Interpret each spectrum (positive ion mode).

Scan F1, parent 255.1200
[mz=93.0701 int=282 [C7H9+] / mz=95.0856 int=398 [C7H11+] / mz=107.0857 int=648 [C8H11+] / mz=109.1014 int=810 [C8H13+] / mz=113.0598 int=213 [C6H9O2+] / mz=119.0858 int=215 [C9H11+] / mz=121.1013 int=799 [C9H13+] / mz=123.0806 int=376 [C8H11O+] / mz=133.0650 int=273 [C9H9O+] / mz=135.1170 int=395 [C10H15+] / mz=137.0963 int=302 [C9H13O+] / mz=147.1170 int=207 / mz=161.1328 int=318 / mz=177.1277 int=216 / mz=177.1638 int=287 / mz=179.1432 int=282 / mz=191.1797 int=802 / mz=195.1381 int=255 / mz=209.1176 int=820 / mz=219.1748 int=513 / mz=237.1123 int=292 / mz=237.1853 int=999]
Annotation: Tentative composition C11H20NaO5+. The call may need more than this one scan. It comes off at 9.3 min.

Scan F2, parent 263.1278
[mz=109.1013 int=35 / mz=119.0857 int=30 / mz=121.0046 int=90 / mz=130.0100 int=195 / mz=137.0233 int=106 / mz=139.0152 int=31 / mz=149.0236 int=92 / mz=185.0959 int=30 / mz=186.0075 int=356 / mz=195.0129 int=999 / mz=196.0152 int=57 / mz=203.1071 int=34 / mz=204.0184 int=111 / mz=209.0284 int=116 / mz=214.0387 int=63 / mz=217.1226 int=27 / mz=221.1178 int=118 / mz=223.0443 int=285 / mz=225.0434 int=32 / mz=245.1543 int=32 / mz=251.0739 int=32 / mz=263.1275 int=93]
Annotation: Tentative composition C15H19O4+. Possibly formed in the source. Some main peaks are unassigned, so the spectrum may be mixed. It comes off at 8.9 min.

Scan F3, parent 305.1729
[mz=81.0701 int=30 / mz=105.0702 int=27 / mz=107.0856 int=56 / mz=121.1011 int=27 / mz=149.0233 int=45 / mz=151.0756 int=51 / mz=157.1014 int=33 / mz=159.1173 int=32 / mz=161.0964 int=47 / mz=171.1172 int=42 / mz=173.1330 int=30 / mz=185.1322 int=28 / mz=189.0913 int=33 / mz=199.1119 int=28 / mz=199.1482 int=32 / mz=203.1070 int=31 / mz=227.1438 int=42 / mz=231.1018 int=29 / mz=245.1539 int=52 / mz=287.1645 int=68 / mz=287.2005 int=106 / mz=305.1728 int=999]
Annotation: Small ions: 121.1011 C9H13+, 107.0856 C8H11+, 105.0702 C8H9+, 81.0701 C6H9+. It comes off at 8.9 min.

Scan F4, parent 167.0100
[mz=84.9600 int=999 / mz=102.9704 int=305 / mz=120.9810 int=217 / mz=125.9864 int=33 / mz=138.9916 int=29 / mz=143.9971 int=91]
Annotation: Likely calcium adduct ion: CaC3H8N2O2Na+. It comes off at 9.2 min.

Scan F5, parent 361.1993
[mz=95.0858 int=14 [C7H11+] / mz=105.0699 int=17 [C8H9+] / mz=107.0857 int=19 [C8H11+] / mz=125.0212 int=19 [C4H6NaO3+] / mz=127.0394 int=123 [C6H7O3+] / mz=133.0653 int=14 [C9H9O+] / mz=135.0804 int=17 [C9H11O+] / mz=159.1178 int=15 [C12H15+] / mz=193.0839 int=17 [C9H14NaO3+] / mz=226.2177 int=16 / mz=227.2204 int=54 / mz=228.2227 int=72 / mz=269.1532 int=22 [C18H21O2+ (loss of CH9NaO3)] / mz=273.1826 int=256 [C16H26NaO2+ (loss of C3H4O3)] / mz=299.1975 int=64 [C18H28NaO2+ (loss of CH2O3)] / mz=301.1785 int=15 [C17H26NaO3+ (loss of C2H4O2)] / mz=315.1933 int=22 [C18H28NaO3+ (loss of CH2O2)] / mz=329.1750 int=52 / mz=343.1521 int=15 / mz=343.1898 int=146 [C19H28NaO4+ (loss of H2O)] / mz=343.2269 int=20 / mz=361.1993 int=999 [C19H30NaO5+ (precursor)]]
Annotation: Tentative composition C19H30NaO5+. A better scan would help confirm this. It comes off at 9.0 min.
Structure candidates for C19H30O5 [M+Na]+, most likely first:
  idebenone, COC1=C(OC)C(=O)C(CCCCCCCCCCO)=C(C)C1=O, p=0.16
  Dodecyl gallate, CCCCCCCCCCCCOC(=O)c1cc(O)c(O)c(O)c1, p=0.04
  something else, p=0.80

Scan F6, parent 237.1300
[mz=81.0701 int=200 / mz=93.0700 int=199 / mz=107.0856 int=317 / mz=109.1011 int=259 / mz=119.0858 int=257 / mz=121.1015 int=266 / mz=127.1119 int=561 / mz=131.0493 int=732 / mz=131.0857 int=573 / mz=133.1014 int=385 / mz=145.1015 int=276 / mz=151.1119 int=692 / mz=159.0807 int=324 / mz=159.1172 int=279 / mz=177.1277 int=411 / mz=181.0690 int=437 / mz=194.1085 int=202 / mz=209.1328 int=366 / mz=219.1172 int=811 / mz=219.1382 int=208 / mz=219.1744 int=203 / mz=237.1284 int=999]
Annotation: Small ions: 159.1172 C12H15+, 151.1119 C10H15O+, 145.1015 C11H13+, 133.1014 C10H13+, 131.0857 C10H11+, 127.1119 C8H15O+, 121.1015 C9H13+, 119.0858 C9H11+, 109.1011 C8H13+, 107.0856 C8H11+, 93.0700 C7H9+, 81.0701 C6H9+. It comes off at 8.9 min.

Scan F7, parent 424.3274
[mz=81.0701 int=111 [C6H9+] / mz=87.0441 int=28 / mz=97.0651 int=75 [C6H9O+] / mz=99.0807 int=293 [C6H11O+] / mz=101.0962 int=80 [C6H13O+] / mz=115.0756 int=344 [C6H11O2+] / mz=117.0913 int=165 [C6H13O2+] / mz=121.1014 int=31 / mz=157.1227 int=999 [C9H17O2+] / mz=175.1330 int=83 [C9H19O3+] / mz=215.1649 int=84 [C12H23O3+] / mz=233.1753 int=29 / mz=252.2327 int=31 / mz=283.2270 int=330 / mz=407.3001 int=83 [C21H43O7+ (loss of NH3)]]
Annotation: Tentatively C=CCOCC(C)OCC(C)OCC(C)OCC(C)OCC(C)OCC(C)O (C21H42O7, [M+NH4]+). Likely class: Organooxygen compounds. It comes off at 9.2 min.
Structure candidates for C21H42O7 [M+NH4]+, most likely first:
  C=CCOCC(C)OCC(C)OCC(C)OCC(C)OCC(C)OCC(C)O, p=0.62
  something else, p=0.38

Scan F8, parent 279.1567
[mz=95.0855 int=64 [C7H11+] / mz=107.0856 int=54 [C8H11+] / mz=109.1012 int=94 [C8H13+] / mz=119.0858 int=58 [C9H11+] / mz=121.1015 int=76 [C9H13+] / mz=123.0803 int=72 [C8H11O+] / mz=139.0756 int=47 [C8H11O2+] / mz=145.1012 int=66 [C11H13+] / mz=149.0237 int=53 / mz=159.1168 int=60 [C12H15+] / mz=163.1119 int=53 [C11H15O+] / mz=173.1328 int=66 [C13H17+] / mz=187.1120 int=51 [C13H15O+ (loss of CH9NaO3)] / mz=191.1065 int=69 [C12H15O2+ (loss of C2H9NaO2)] / mz=201.1277 int=67 [C14H17O+ (loss of H7NaO3)] / mz=207.1017 int=106 / mz=219.1388 int=54 [C14H19O2+ (loss of H5NaO2)] / mz=233.1541 int=72 / mz=247.1333 int=49 / mz=261.1473 int=73 [C14H22NaO3+ (loss of H2O)] / mz=261.1853 int=62 / mz=279.1570 int=999 [C14H24NaO4+ (precursor)]]
Annotation: C14H24NaO4+; most likely C14H24O4 as [M+Na]+. No structure assigned. Another ion of the same compound would help confirm this. It comes off at 9.2 min.

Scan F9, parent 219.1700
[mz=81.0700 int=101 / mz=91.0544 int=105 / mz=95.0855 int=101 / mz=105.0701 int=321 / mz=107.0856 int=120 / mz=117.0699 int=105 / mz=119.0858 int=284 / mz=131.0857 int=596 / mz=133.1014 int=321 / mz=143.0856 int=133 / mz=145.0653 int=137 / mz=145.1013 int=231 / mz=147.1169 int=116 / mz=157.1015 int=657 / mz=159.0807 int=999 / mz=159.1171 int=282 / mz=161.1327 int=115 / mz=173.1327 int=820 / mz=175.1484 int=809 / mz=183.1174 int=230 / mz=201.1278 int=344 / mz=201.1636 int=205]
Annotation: Small ions: 95.0855 C7H11+. It comes off at 9.0 min.

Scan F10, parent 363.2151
[mz=81.0703 int=16 [C6H9+] / mz=93.0700 int=18 [C7H9+] / mz=95.0857 int=15 / mz=105.0702 int=9 / mz=107.0855 int=16 [C8H11+] / mz=109.1014 int=19 [C8H13+] / mz=174.0918 int=21 / mz=175.0953 int=22 / mz=192.1019 int=46 / mz=193.1055 int=57 / mz=210.1131 int=33 / mz=211.1161 int=29 / mz=237.1471 int=9 / mz=248.1034 int=9 / mz=275.1983 int=398 [C16H28NaO2+ (loss of C3H4O3)] / mz=278.1105 int=9 / mz=301.2137 int=145 [C18H30NaO2+ (loss of CH2O3)] / mz=317.2092 int=49 [C18H30NaO3+ (loss of CH2O2)] / mz=331.1935 int=12 / mz=345.1665 int=26 / mz=345.2033 int=207 [C19H30NaO4+ (loss of H2O)] / mz=363.2151 int=999 [C19H32NaO5+ (precursor)]]
Annotation: C19H32NaO5+; most likely C19H32O5 as [M+Na]+. No structure assigned. It comes off at 9.2 min.

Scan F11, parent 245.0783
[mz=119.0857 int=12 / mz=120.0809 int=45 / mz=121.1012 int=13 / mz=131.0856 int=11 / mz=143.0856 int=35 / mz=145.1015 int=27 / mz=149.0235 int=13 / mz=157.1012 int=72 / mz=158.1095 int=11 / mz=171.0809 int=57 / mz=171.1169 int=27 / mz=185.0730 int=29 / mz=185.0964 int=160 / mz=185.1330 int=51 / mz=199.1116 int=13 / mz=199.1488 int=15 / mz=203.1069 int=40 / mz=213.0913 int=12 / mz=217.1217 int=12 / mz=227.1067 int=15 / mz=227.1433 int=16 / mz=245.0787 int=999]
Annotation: Small ions: 145.1015 C11H13+, 143.0856 C11H11+, 131.0856 C10H11+, 121.1012 C9H13+, 119.0857 C9H11+. It comes off at 9.0 min.

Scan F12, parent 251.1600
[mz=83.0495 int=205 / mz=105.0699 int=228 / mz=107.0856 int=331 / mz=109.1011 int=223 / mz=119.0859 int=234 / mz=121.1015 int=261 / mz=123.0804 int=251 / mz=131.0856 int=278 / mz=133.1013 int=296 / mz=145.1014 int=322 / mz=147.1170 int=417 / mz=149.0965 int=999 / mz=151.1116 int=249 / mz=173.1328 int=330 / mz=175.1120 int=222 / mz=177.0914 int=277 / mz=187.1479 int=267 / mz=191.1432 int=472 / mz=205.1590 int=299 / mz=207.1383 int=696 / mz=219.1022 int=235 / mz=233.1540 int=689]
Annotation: Small ions: 119.0859 C9H11+, 109.1011 C8H13+. It comes off at 8.9 min.

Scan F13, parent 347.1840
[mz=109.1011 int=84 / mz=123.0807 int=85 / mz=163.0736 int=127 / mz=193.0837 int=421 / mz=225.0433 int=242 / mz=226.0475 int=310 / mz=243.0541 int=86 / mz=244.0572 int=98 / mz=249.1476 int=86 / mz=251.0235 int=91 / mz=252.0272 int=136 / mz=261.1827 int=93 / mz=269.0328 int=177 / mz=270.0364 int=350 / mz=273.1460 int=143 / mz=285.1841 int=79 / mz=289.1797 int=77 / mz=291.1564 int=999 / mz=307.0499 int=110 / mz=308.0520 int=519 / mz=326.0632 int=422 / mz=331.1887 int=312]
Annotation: Ion formula C18H28NaO5+; adduct and structure open. Another ion of the same compound would help confirm this. Some main peaks are unassigned, so the spectrum may be mixed. It comes off at 8.9 min.

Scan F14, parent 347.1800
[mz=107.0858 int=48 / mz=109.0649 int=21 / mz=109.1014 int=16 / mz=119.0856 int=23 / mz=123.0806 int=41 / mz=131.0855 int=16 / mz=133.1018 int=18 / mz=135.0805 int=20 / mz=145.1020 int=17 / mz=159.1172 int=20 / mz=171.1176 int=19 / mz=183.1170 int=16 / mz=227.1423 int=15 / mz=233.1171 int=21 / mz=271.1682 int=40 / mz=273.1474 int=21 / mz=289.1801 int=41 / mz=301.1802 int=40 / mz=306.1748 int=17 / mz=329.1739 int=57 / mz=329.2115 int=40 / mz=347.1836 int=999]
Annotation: Small ions: 171.1176 C13H15+, 159.1172 C12H15+, 145.1020 C11H13+, 135.0805 C9H11O+, 133.1018 C10H13+, 131.0855 C10H11+, 123.0806 C8H11O+, 119.0856 C9H11+, 109.1014 C8H13+, 109.0649 C7H9O+, 107.0858 C8H11+. It comes off at 8.9 min.

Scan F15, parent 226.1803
[mz=81.0702 int=224 [C6H9+] / mz=83.0859 int=201 [C6H11+] / mz=84.9599 int=288 / mz=91.0544 int=211 [C7H7+] / mz=93.0699 int=105 [C7H9+] / mz=95.0857 int=187 [C7H11+] / mz=97.1013 int=171 [C7H13+] / mz=107.0856 int=208 [C8H11+] / mz=109.1010 int=93 [C8H13+] / mz=111.0805 int=93 [C7H11O+] / mz=117.9798 int=188 / mz=121.1011 int=168 [C9H13+] / mz=143.9969 int=87 / mz=161.9696 int=264 / mz=162.0075 int=518 / mz=163.1486 int=305 [C12H19+ (loss of CH5NO2)] / mz=173.1327 int=90 [C13H17+ (loss of 2 H2O + NH3)] / mz=180.0175 int=99 / mz=180.1749 int=779 [C12H22N+ (loss of CH2O2)] / mz=181.1587 int=106 [C12H21O+ (loss of CH3NO)] / mz=208.1697 int=93 [C13H22NO+ (loss of H2O)] / mz=226.1803 int=999 [C13H24NO2+ (precursor)]]
Annotation: Tentative composition C13H24NO2+. It comes off at 9.1 min.

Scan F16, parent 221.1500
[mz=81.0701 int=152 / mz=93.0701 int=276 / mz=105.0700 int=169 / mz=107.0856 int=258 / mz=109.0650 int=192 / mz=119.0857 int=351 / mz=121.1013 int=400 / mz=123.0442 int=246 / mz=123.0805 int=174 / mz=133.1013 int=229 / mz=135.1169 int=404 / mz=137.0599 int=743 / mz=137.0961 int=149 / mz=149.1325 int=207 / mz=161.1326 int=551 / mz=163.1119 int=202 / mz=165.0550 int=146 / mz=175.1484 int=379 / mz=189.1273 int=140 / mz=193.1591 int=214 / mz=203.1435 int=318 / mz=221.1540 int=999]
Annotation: Small ions: 81.0701 C6H9+. It comes off at 9.0 min.

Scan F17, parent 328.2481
[mz=81.0701 int=45 [C6H9+] / mz=95.0856 int=50 [C7H11+] / mz=98.0602 int=31 / mz=98.0965 int=31 / mz=99.0805 int=50 [C6H11O+] / mz=123.0805 int=50 [C8H11O+] / mz=135.1169 int=25 / mz=140.1071 int=293 [C8H14NO+] / mz=141.0911 int=47 [C8H13O2+] / mz=158.1178 int=999 [C8H16NO2+] / mz=176.1283 int=424 [C8H18NO3+] / mz=310.2373 int=128 [C18H32NO3+ (loss of H2O)] / mz=328.2484 int=309 [C18H34NO4+ (precursor)]]
Annotation: [M+H]+ of C18H33NO4; probably CC(C)CC1NC(=O)CCCCCCCC(C)OC(=O)CC1O or a near isomer. It comes off at 8.9 min.
Structure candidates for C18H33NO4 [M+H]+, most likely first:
  CC(C)CC1NC(=O)CCCCCCCC(C)OC(=O)CC1O, p=0.32
  something else, p=0.68

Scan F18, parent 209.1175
[mz=84.9599 int=466 / mz=93.0700 int=141 [C7H9+] / mz=102.9703 int=139 / mz=107.0856 int=282 [C8H11+] / mz=109.1011 int=141 [C8H13+] / mz=111.0441 int=206 [C6H7O2+ (loss of C6H10O)] / mz=113.0599 int=165 [C6H9O2+ (loss of C6H8O)] / mz=121.1011 int=283 [C9H13+ (loss of C3H4O3)] / mz=123.0804 int=131 [C8H11O+ (loss of C4H6O2)] / mz=125.0601 int=155 [C7H9O2+ (loss of C5H8O)] / mz=135.0805 int=188 [C9H11O+ (loss of C3H6O2)] / mz=135.1168 int=281 [C10H15+ (loss of C2H2O3)] / mz=143.9974 int=175 / mz=149.0964 int=283 [C10H13O+ (loss of C2H4O2)] / mz=149.1329 int=142 / mz=153.0547 int=245 [C8H9O3+ (loss of C4H8)] / mz=153.0913 int=146 [C9H13O2+ (loss of C3H4O)] / mz=163.1121 int=325 [C11H15O+ (loss of CH2O2)] / mz=181.1221 int=236 [C11H17O2+ (loss of CO)] / mz=191.1068 int=357 [C12H15O2+ (loss of H2O)] / mz=191.1433 int=133 / mz=209.1174 int=999 [C12H17O3+ (precursor)]]
Annotation: Ion formula C12H17O3+; adduct and structure open. It comes off at 9.3 min.

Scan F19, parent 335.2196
[mz=81.0702 int=44 [C6H9+] / mz=93.0700 int=26 [C7H9+] / mz=95.0859 int=46 [C7H11+] / mz=107.0856 int=70 [C8H11+] / mz=109.1013 int=76 [C8H13+] / mz=119.0860 int=65 [C9H11+] / mz=121.1013 int=51 [C9H13+] / mz=123.0805 int=103 [C8H11O+] / mz=145.1009 int=37 [C11H13+] / mz=147.1174 int=38 [C11H15+] / mz=149.0963 int=63 [C10H13O+] / mz=163.1120 int=58 [C11H15O+] / mz=173.1322 int=44 [C13H17+] / mz=271.2049 int=72 / mz=275.1241 int=44 / mz=275.1639 int=44 / mz=277.1772 int=203 [C15H26NaO3+ (loss of C3H6O)] / mz=299.1998 int=40 / mz=303.1563 int=85 / mz=317.1742 int=55 / mz=317.2113 int=84 / mz=335.2201 int=999 [C18H32NaO4+ (precursor)]]
Annotation: Tentative composition C18H32NaO4+. The call may need more than this one scan. It comes off at 9.2 min.
Structure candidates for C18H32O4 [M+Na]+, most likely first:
  9-hydroxy-9-[(1E,3Z)-nona-1,3-dienoxy]nonanoic acid, CCCCCC=CC=COC(O)CCCCCCCC(=O)O, p=0.05
  something else, p=0.95

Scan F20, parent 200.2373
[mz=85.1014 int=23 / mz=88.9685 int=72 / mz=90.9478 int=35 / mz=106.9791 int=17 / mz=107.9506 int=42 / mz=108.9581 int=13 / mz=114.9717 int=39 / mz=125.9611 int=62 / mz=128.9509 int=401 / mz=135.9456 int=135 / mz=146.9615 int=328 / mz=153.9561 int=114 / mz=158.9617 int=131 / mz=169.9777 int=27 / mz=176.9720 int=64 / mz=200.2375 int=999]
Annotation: Tentative composition C13H30N+. The call may need more than this one scan. Some main peaks are unassigned, so the spectrum may be mixed. It comes off at 9.1 min.

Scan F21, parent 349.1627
[mz=91.0543 int=36 / mz=95.0856 int=28 / mz=107.0855 int=28 / mz=109.0648 int=31 / mz=119.0857 int=29 / mz=121.1010 int=49 [C9H13+] / mz=123.0806 int=66 [C8H11O+] / mz=133.1014 int=26 / mz=145.1015 int=35 / mz=151.0754 int=22 / mz=159.1170 int=41 [C12H15+] / mz=163.1119 int=28 / mz=187.1476 int=24 / mz=203.1063 int=24 / mz=291.1571 int=97 [C15H24NaO4+ (loss of C2H2O2)] / mz=293.0994 int=999 [C13H18NaO6+ (loss of C4H8)] / mz=331.1894 int=35 / mz=349.1624 int=194 [C17H26NaO6+ (precursor)]]
Annotation: C17H26NaO6+; most likely C17H26O6 as [M+Na]+. No structure assigned. Another ion of the same compound would help confirm this. It comes off at 9.1 min.

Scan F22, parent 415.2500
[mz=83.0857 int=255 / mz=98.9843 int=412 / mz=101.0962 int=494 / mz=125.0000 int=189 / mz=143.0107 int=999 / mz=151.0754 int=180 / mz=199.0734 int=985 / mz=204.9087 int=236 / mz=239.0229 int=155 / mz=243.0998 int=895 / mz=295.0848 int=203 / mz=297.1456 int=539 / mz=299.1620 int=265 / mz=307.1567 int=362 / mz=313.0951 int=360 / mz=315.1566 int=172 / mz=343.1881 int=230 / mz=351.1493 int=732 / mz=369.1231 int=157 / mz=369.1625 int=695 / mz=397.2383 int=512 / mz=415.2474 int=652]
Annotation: Small ions: 101.0962 C6H13O+, 83.0857 C6H11+. It comes off at 9.1 min.

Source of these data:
Sample origin: Pseudo-nitzschia delicatissima
Instrument: Q-Exactive
Study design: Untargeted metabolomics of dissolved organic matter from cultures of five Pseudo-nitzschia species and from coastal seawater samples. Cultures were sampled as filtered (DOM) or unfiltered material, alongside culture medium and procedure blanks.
This injection: material: culture dissolved organic matter; extract: filtered (DOM)
Dataset: Pseudonitzschia Metabolomes
MassIVE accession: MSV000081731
